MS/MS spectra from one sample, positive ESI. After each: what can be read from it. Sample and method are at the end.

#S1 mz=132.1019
# +++ above 50% of base peak
86.0949 [C5H12N+ (CH2O2 lost)]; 132.1010 [precursor]
# + below 10%
87.0982; 93.0149; 112.0288; 122.0158; 123.9634
Which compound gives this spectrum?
Tentatively Leucine, CC(C)CC(N)C(=O)O or a related isomer (C6H13NO2, [M+H]+). Class: Carboxylic acids and derivatives. Estimated probability 0.60. RT 7.4 min.
Structure candidates for C6H13NO2 [M+H]+, most likely first: Leucine, CC(C)CC(N)C(=O)O 60%; Isoleucine, CCC(C)C(N)C(=O)O 7%; none of these 33%

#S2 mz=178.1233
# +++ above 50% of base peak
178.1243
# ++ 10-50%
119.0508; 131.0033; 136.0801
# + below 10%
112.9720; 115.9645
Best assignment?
Composition C11H16NO+; not identified further. A better scan would help confirm this. RT 7.1 min.

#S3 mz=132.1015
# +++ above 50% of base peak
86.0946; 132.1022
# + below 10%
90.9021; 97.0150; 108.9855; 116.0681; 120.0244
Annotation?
Composition C6H14NO2+; not identified further. RT 7.0 min.

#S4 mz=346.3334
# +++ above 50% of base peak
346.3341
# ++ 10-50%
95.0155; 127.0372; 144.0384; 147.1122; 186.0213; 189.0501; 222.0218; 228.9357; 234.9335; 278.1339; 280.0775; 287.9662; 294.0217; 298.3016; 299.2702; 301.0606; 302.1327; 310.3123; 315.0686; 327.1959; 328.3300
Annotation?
Ion formula probably C20H44NO3+. A better scan would help confirm this. Much of the strong signal is not assigned to this ion. RT 7.5 min.

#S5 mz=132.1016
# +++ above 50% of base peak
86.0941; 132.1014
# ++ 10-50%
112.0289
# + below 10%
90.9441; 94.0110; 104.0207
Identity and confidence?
Ion formula probably C6H14NO2+. RT 7.3 min.

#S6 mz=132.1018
# +++ above 50% of base peak
86.0953 [C5H12N+ (CH2O2 lost)]; 132.1016 [precursor]
# + below 10%
90.9458; 97.0075; 99.0145; 103.9528; 104.9747; 112.0249
Identity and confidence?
Tentatively Leucine, CC(C)CC(N)C(=O)O or a related isomer (C6H13NO2, [M+H]+). A better scan would help confirm this. Estimated probability 0.60. RT 7.0 min.
Structure candidates for C6H13NO2 [M+H]+, most likely first: Leucine, CC(C)CC(N)C(=O)O 60%; Isoleucine, CCC(C)C(N)C(=O)O 5%; none of these 35%

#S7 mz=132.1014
# +++ above 50% of base peak
86.0957 [C5H12N+ (CH2O2 lost)]; 132.1017 [precursor]
# + below 10%
89.0121; 93.0201; 109.0276; 112.0245; 113.9666
Annotation?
Tentatively Leucine, CC(C)CC(N)C(=O)O or a related isomer (C6H13NO2, [M+H]+). Class: Carboxylic acids and derivatives. Estimated probability 0.64. RT 7.5 min.
Structure candidates for C6H13NO2 [M+H]+, most likely first: Leucine, CC(C)CC(N)C(=O)O 64%; Isoleucine, CCC(C)C(N)C(=O)O 6%; none of these 30%

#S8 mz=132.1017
# +++ above 50% of base peak
86.0950 [C5H12N+ (CH2O2 lost)]; 132.1013 [precursor]
# ++ 10-50%
112.0273
# + below 10%
113.9626
Best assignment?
Tentatively Leucine, CC(C)CC(N)C(=O)O or a related isomer (C6H13NO2, [M+H]+). Class: Carboxylic acids and derivatives. Estimated probability 0.64. RT 7.8 min.
Structure candidates for C6H13NO2 [M+H]+, most likely first: Leucine, CC(C)CC(N)C(=O)O 64%; Isoleucine, CCC(C)C(N)C(=O)O 6%; none of these 30%

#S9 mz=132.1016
# +++ above 50% of base peak
86.0954 [C5H12N+ (CH2O2 lost)]; 132.1027 [precursor]
# + below 10%
103.0198; 112.0266; 113.9636; 114.0886
Annotation?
Tentatively Leucine, CC(C)CC(N)C(=O)O or a related isomer (C6H13NO2, [M+H]+). Estimated probability 0.64. RT 7.2 min.
Structure candidates for C6H13NO2 [M+H]+, most likely first: Leucine, CC(C)CC(N)C(=O)O 64%; Isoleucine, CCC(C)C(N)C(=O)O 6%; none of these 30%

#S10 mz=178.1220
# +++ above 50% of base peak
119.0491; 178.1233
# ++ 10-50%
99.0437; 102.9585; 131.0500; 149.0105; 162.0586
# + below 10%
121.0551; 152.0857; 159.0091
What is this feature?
Composition C11H16NO+; not identified further. A better scan would help confirm this. RT 7.7 min.

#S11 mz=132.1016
# +++ above 50% of base peak
86.0947 [C5H12N+ (CH2O2 lost)]; 132.1027 [precursor]
# ++ 10-50%
87.0988; 112.0266
# + below 10%
91.0547; 93.0189
What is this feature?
Ion C6H14NO2+, likely [M+H]+ of C6H13NO2; structure open. Class: Carboxylic acids and derivatives. A better scan would help confirm this. Estimated probability 0.90. RT 7.2 min.
Structure candidates for C6H13NO2 [M+H]+, most likely first: Leucine, CC(C)CC(N)C(=O)O 23%; none of these 77%

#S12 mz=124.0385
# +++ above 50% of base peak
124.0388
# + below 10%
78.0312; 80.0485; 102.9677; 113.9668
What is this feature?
Ion formula probably C6H6NO2+. RT 7.0 min.

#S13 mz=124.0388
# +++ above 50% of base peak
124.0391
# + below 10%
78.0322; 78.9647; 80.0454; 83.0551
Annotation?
Ion formula probably C6H6NO2+. RT 7.5 min.

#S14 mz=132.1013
# +++ above 50% of base peak
86.0949 [C5H12N+ (CH2O2 lost)]; 132.1006 [precursor]
# ++ 10-50%
87.1005
# + below 10%
99.0169; 112.0279
Annotation?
Ion C6H14NO2+, likely [M+H]+ of C6H13NO2; structure open. Class: Carboxylic acids and derivatives. A better scan would help confirm this. Estimated probability 0.92. RT 7.7 min.
Structure candidates for C6H13NO2 [M+H]+, most likely first: Leucine, CC(C)CC(N)C(=O)O 41%; Isoleucine, CCC(C)C(N)C(=O)O 8%; none of these 51%

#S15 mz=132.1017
# +++ above 50% of base peak
86.0947 [C5H12N+ (CH2O2 lost)]; 132.1018 [precursor]
# ++ 10-50%
87.1005
# + below 10%
80.0039; 92.9987; 113.9635; 120.0278
Which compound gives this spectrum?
Tentatively Leucine, CC(C)CC(N)C(=O)O or a related isomer (C6H13NO2, [M+H]+). Class: Carboxylic acids and derivatives. A better scan would help confirm this. Estimated probability 0.57. RT 7.8 min.
Structure candidates for C6H13NO2 [M+H]+, most likely first: Leucine, CC(C)CC(N)C(=O)O 57%; Isoleucine, CCC(C)C(N)C(=O)O 6%; none of these 37%

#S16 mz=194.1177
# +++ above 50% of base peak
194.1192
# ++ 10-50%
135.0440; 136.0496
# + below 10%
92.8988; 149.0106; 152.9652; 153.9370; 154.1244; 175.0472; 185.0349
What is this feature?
Ion formula probably C11H16NO2+. RT 7.1 min.

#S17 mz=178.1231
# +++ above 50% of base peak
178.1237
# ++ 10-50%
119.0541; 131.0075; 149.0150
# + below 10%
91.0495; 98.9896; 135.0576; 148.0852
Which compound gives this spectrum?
Composition C11H16NO+; not identified further. A better scan would help confirm this. RT 7.7 min.

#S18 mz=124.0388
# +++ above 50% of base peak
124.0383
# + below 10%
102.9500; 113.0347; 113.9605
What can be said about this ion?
Composition C6H6NO2+; not identified further. A better scan would help confirm this. RT 7.5 min.

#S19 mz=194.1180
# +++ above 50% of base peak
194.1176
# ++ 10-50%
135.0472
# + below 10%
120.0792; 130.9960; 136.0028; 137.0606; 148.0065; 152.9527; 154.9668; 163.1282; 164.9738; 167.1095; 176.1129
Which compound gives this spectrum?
Composition C11H16NO2+; not identified further. A better scan would help confirm this. RT 7.1 min.

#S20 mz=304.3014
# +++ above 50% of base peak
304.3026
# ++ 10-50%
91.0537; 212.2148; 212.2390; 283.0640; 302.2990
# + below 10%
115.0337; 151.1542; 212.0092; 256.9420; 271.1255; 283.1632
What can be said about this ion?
Tentatively Benzododecinium, CCCCCCCCCCCC[N+](C)(C)Cc1ccccc1 or a related isomer (C21H38N, [M]+). RT 7.3 min.

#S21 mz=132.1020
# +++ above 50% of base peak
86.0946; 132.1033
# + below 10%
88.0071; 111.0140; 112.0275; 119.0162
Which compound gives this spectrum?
Composition C6H14NO2+; not identified further. RT 7.6 min.

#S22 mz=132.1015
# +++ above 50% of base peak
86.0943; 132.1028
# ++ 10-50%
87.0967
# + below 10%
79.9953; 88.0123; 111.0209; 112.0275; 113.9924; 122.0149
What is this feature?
Composition C6H14NO2+; not identified further. A better scan would help confirm this. RT 7.5 min.

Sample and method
Acquired on: maXis
Method: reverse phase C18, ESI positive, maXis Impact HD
Run type: blank
Data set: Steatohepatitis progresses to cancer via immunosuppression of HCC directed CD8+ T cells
